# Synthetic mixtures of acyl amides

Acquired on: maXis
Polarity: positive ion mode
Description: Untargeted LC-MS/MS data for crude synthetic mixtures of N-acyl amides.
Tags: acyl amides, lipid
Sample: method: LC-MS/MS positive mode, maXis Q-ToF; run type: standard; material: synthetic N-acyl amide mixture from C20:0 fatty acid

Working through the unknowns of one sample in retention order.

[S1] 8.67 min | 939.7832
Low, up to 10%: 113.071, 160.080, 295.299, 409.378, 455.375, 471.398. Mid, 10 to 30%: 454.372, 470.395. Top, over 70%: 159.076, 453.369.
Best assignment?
C52H103N6O8+; most likely C26H51N3O4 as [2M+H]+. No structure assigned. Another ion of the same compound would help confirm this.
Peak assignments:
113.071 = C5H9N2O+
159.076 = C6H11N2O3+
295.299 = C20H39O+
470.395 = C26H52N3O4+

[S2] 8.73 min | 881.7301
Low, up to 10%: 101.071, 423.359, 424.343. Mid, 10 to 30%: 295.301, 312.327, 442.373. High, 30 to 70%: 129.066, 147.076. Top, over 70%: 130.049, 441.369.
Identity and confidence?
C50H97N4O8+; most likely C25H48N2O4 as [2M+H]+. No structure assigned. Likely class: Carboxylic acids and derivatives. Another ion of the same compound would help confirm this.
Peak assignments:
101.071 = C4H9N2O+
129.066 = C5H9N2O2+
130.049 = C5H8NO3+
147.076 = C5H11N2O3+
423.359 = C25H47N2O3+
441.369 = C25H49N2O4+

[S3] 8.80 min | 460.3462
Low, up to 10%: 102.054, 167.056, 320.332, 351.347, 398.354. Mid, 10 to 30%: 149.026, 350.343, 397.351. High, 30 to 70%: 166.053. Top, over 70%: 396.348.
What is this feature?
C25H50NO4S+; most likely C25H49NO4S as [M+H]+. No structure assigned.

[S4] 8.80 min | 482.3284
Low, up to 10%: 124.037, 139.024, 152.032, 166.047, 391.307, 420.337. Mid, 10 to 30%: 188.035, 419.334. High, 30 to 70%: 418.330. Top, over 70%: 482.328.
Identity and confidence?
C25H49NNaO4S+; most likely C25H49NO4S as [M+Na]+. No structure assigned.

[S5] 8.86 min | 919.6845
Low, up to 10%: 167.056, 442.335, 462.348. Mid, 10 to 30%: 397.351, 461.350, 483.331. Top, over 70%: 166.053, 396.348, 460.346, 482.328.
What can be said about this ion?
C50H99N2O8S2+; most likely C25H49NO4S as [2M+H]+. No structure assigned. Another ion of the same compound would help confirm this.
Peak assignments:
166.053 = C5H12NO3S+
396.348 = C24H46NO3+
442.335 = C25H48NO3S+
460.346 = C25H50NO4S+
482.328 = C27H48NO4S+

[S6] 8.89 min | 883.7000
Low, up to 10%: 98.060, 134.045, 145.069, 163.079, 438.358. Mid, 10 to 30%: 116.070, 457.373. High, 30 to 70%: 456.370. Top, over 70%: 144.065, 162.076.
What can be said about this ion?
C50H95N2O10+; most likely C25H47NO5 as [2M+H]+. No structure assigned. Likely class: Carboxylic acids and derivatives. Another ion of the same compound would help confirm this.
Peak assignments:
98.060 = C5H8NO+
116.070 = C5H10NO2+
134.045 = C4H8NO4+
144.065 = C6H10NO3+
162.076 = C6H12NO4+
438.358 = C26H48NO4+
456.370 = C29H48N2O2+•

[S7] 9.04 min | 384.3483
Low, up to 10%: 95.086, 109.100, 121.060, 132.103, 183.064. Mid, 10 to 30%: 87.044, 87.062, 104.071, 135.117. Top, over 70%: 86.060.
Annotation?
Best ion formula, uncertain: C23H46NO3+. A better scan would help confirm this.
Peak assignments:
86.060 = C4H8NO+
87.044 = C4H7O2+
95.086 = C7H11+
104.071 = C4H10NO2+
132.103 = C6H14NO2+
135.117 = C10H15+

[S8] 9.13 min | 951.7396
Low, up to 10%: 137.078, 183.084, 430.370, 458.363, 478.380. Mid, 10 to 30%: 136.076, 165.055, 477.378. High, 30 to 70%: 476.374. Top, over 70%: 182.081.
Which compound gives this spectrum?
C58H99N2O8+; most likely C29H49NO4 as [2M+H]+. No structure assigned. Likely class: Carboxylic acids and derivatives. Another ion of the same compound would help confirm this.
Peak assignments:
136.076 = C8H10NO+
165.055 = C9H9O3+
182.081 = C9H12NO3+
476.374 = C29H50NO4+

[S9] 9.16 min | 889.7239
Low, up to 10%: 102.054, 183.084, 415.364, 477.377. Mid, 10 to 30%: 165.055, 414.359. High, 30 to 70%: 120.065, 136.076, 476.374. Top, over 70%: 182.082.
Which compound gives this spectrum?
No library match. No confident formula. Fragments with one fitting formula: 136.076 C8H10NO+, 120.065 C4H10NO3+. Commonly read as 136.076 (tyrosine immonium), though other structures fit.

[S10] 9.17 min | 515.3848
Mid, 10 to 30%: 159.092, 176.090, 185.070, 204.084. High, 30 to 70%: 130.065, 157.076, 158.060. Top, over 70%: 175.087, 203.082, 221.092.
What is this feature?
Best ion formula, uncertain: C31H51N2O4+.
Peak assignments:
130.065 = C9H8N+
157.076 = C10H9N2+
158.060 = C10H8NO+
159.092 = C10H11N2+
175.087 = C10H11N2O+
185.070 = C11H9N2O+
203.082 = C11H11N2O2+
221.092 = C11H13N2O3+

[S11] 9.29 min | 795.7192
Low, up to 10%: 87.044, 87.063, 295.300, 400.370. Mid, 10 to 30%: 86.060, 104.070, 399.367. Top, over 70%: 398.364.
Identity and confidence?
Ion formula C48H95N2O6+; adduct and structure open. A better scan would help confirm this.
Peak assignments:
86.060 = C4H8NO+
104.070 = C4H10NO2+
398.364 = C27H46N2+•

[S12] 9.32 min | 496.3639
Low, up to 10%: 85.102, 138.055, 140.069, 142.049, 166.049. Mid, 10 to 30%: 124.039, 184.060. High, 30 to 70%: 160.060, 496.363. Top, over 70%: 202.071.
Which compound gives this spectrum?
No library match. No confident formula. Fragments with one fitting formula: 160.060 C6H10NO4+, 142.049 C6H8NO3+, 138.055 C7H8NO2+, 124.039 C6H6NO2+.

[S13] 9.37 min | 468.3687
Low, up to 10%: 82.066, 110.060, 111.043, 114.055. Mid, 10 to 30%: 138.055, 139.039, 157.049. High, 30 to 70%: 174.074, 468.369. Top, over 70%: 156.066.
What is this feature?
C27H50NO5+; most likely C27H49NO5 as [M+H]+. No structure assigned. Likely class: Carboxylic acids and derivatives. A better scan would help confirm this.
Peak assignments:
82.066 = C5H8N+
110.060 = C6H8NO+
111.043 = C6H7O2+
114.055 = C5H8NO2+
138.055 = C7H8NO2+
139.039 = C7H7O3+
156.066 = C7H10NO3+
157.049 = C7H9O4+
468.369 = C27H50NO5+ precursor

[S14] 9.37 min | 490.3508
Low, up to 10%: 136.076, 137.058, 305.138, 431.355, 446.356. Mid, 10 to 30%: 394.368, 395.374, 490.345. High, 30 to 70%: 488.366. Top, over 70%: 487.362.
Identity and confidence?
Best ion formula, uncertain: C27H49NNaO5+. Another ion of the same compound would help confirm this. Much of the strong signal is not assigned to this ion.

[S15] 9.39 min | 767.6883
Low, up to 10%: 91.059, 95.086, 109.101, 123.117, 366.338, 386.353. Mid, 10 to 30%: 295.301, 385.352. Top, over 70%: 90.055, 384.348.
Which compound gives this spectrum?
Best ion formula, uncertain: C46H91N2O6+. A better scan would help confirm this.
Peak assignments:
90.055 = C3H8NO2+
95.086 = C7H11+
384.348 = C26H44N2+•
